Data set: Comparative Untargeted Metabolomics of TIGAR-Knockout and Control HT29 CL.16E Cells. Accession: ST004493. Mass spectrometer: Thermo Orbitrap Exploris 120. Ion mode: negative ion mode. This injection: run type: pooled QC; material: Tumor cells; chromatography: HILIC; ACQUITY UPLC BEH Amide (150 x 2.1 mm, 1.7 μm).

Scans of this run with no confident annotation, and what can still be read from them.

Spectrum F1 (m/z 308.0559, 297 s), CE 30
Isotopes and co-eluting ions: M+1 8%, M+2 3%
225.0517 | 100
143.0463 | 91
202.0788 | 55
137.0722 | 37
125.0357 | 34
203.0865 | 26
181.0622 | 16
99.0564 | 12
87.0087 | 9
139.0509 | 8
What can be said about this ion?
Fragments with one fitting formula: 143.0463 C5H7N2O3-, 139.0509 C6H7N2O2-, 137.0722 C7H9N2O-, 125.0357 C5H5N2O2-, 99.0564 C4H7N2O-, 87.0087 C3H3O3-. No confident formula. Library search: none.

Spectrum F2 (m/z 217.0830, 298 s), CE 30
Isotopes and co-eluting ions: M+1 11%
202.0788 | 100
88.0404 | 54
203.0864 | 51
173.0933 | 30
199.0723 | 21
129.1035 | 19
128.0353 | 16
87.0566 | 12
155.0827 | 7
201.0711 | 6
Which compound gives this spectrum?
Precursor loses H2O to 199.0723, CO2 to 173.0933, C5H7NO3 to 88.0404. Ion C8H13N2O5-, likely [M-H]- of C8H14N2O5; structure open. Confidence 0.95.
Possible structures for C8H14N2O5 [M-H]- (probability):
  Alanine glutamate, CC(N)C(=O)NC(CCC(=O)O)C(=O)O, p=0.38
  CC(NC(=O)CCC(N)C(=O)O)C(=O)O, p=0.05
  N-lactoylglutamine, CC(O)C(=O)NC(CCC(N)=O)C(=O)O, p=0.05
  not listed, p=0.52

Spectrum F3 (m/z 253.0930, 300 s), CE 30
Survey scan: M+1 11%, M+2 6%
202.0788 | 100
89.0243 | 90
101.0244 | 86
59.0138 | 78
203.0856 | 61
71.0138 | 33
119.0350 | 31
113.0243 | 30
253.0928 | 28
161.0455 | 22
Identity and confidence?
The ion is C9H17O8-. Confidence 1.00.
